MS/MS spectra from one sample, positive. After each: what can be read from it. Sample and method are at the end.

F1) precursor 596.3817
{"peaks": [[84.0445,9,"C4H6NO+"],[126.0548,46,"C6H8NO2+"],[138.0548,100,"C7H8NO2+"],[144.0654,19,"C6H10NO3+"],[166.0865,7,"C9H12NO2+"],[168.0653,35,"C8H10NO3+"],[180.1017,39,"C10H14NO2+"],[181.1049,7],[186.0758,34,"C8H12NO4+"],[204.0865,80,"C8H14NO5+"],[205.0897,5],[303.1691,12],[304.1724,4],[345.1811,19],[346.1832,7],[470.2650,13],[471.2663,6]]}
-> [M+H]+ of C32H53NO9; a weak lead is CC(=O)NC1C(OC2CC3C4CCC(C(C)CCC(=O)O)C4(C)CCC3C3(C)CCC(O)CC23)OC(CO)C(O)C1O or something close to it. Class: Steroids and steroid derivatives. Confidence 0.52. It comes off at 265 s.
Structure candidates for C32H53NO9 [M+H]+, most likely first: 0.11 CC(=O)NC1C(OC2CC3C4CCC(C(C)CCC(=O)O)C4(C)CCC3C3(C)CCC(O)CC23)OC(CO)C(O)C1O | 0.08 CC(=O)NC1C(OC2CCC3(C)C(C2)CC(O)C2C3CCC3(C)C(C(C)CCC(=O)O)CCC23)OC(CO)C(O)C1O | 0.05 CC(=O)NC1C(OC2CC3CC(O)CCC3(C)C3CCC4(C)C(C(C)CCC(=O)O)CCC4C23)OC(CO)C(O)C1O | 0.05 CC(=O)NC1C(OC2CCC3(C)C(CCC4C3CC(O)C3(C)C(C(C)CCC(=O)O)CCC43)C2)OC(CO)C(O)C1O | 0.04 CC(=O)NC1C(OC2CCC3(C)C(C2)C(O)CC2C4CCC(C(C)CCC(=O)O)C4(C)CCC23)OC(CO)C(O)C1O | 0.67 not listed

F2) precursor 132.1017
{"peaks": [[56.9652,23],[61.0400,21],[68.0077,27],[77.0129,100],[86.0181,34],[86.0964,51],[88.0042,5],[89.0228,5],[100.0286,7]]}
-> Likely formula C6H13NO2 ([M+H]+, ion C6H14NO2+). Much of the strong signal is not assigned to this ion. It comes off at 262 s.

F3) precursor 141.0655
{"peaks": [[56.9652,7],[61.0400,17],[77.0129,13,"C4HN2+ (loss of C2H8O2)"],[86.0180,5],[89.0183,30],[95.0603,15,"C5H7N2+ (loss of CH2O2)"],[98.0236,100,"C4H4NO2+ (loss of C2H5N)"],[98.9864,5],[107.0288,11],[116.9970,9],[124.0756,6],[135.0075,11],[141.0656,20,"C6H9N2O2+ precursor"]]}
-> Likely formula C6H8N2O2 ([M+H]+, ion C6H9N2O2+). Confidence 0.73. It comes off at 263 s.

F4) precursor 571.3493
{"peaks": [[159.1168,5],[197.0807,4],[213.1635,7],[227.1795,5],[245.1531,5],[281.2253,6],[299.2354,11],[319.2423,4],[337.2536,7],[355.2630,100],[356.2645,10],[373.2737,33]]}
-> The ion is C30H51O10+. Much of the strong signal is not assigned to this ion. It comes off at 263 s.

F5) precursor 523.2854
{"peaks": [[67.0545,22,"C5H7+"],[69.0700,23,"C5H9+"],[81.0700,44,"C6H9+"],[83.0856,16,"C6H11+"],[93.0699,17,"C7H9+"],[95.0855,39,"C7H11+"],[107.0853,15,"C8H11+"],[109.1011,36,"C8H13+"],[114.0662,14],[121.1010,43,"C9H13+"],[123.1167,24,"C9H15+"],[135.1166,35,"C10H15+"],[143.0702,23,"C7H11O3+"],[149.1323,21,"C11H17+"],[161.0807,19,"C7H13O4+"],[163.1115,16,"C11H15O+"],[175.0963,15,"C8H15O4+"],[205.1953,40,"C15H25+"],[215.1797,19,"C16H23+"],[233.1898,49,"C16H25O+"],[251.1999,100,"C16H27O2+"],[269.2101,44,"C16H29O3+"]]}
-> Likely formula C23H39NO11 ([M+NH4]+, ion C23H43N2O11+). Confidence 0.77. It comes off at 264 s.

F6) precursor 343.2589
{"peaks": [[61.0400,7],[81.0701,11,"C6H9+"],[85.0284,29,"C4H5O2+"],[95.0855,9,"C7H11+"],[131.0857,6,"C10H11+"],[161.1325,6,"C12H17+ (loss of C6H18N2O4)"],[162.1124,100,"C7H16NO3+ (loss of C11H19NO)"],[182.1534,20,"C11H20NO+ (loss of C7H15NO3)"],[284.1844,21,"C15H26NO4+ (loss of C3H9N)"],[343.2586,8,"C18H35N2O4+ precursor"]]}
-> Best ion formula, uncertain: C18H35N2O4+. Confidence 0.51. It comes off at 263 s.

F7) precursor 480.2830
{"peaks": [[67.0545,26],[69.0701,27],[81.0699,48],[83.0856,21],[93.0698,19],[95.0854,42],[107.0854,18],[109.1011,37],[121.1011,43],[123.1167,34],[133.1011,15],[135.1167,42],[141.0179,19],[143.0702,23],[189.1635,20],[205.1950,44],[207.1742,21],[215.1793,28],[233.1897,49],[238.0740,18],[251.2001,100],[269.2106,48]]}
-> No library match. Formula: undetermined. Fragments with one fitting formula: 143.0702 C7H11O3+, 135.1167 C10H15+, 133.1011 C10H13+, 123.1167 C9H15+, 121.1011 C9H13+, 109.1011 C8H13+, 107.0854 C8H11+, 95.0854 C7H11+, 93.0698 C7H9+, 83.0856 C6H11+, 81.0699 C6H9+, 69.0701 C5H9+, 67.0545 C5H7+. It comes off at 263 s.

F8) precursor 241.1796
{"peaks": [[61.0400,44],[67.0547,19,"C5H7+ (loss of C9H18O3)"],[69.0702,24,"C5H9+ (loss of C9H16O3)"],[71.0494,16,"C4H7O+ (loss of C10H18O2)"],[81.0338,15,"C5H5O+ (loss of C9H20O2)"],[81.0698,57,"C6H9+ (loss of C8H16O3)"],[93.0698,49,"C7H9+ (loss of C7H16O3)"],[95.0853,60,"C7H11+ (loss of C7H14O3)"],[105.0333,56,"C7H5O+ (loss of C7H20O2)"],[105.0698,17,"C8H9+ (loss of C6H16O3)"],[107.0853,24,"C8H11+ (loss of C6H14O3)"],[109.1012,22,"C8H13+ (loss of C6H12O3)"],[114.0661,100],[121.1011,55,"C9H13+ (loss of C5H12O3)"],[135.0077,52],[177.0296,19],[182.1539,53],[194.0926,23],[205.1220,17],[205.1593,22,"C14H21O+ (loss of 2 H2O)"],[223.1693,17,"C14H23O2+ (loss of H2O)"],[224.1036,75]]}
-> Likely formula C14H24O3 ([M+H]+, ion C14H25O3+). Confidence 0.84. It comes off at 262 s.

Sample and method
Sample origin: Homo sapiens
Acquired on: Q Exactive
Preparation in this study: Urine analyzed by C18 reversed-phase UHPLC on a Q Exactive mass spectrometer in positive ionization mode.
Run details: material: urine; clinical group: type 1 diabetes; method: C18 RP-UHPLC positive mode, Q Exactive
Data set: SEED Grants - - Urine
Keywords: GNPS, Urine, SEED Grants, Metabolomics
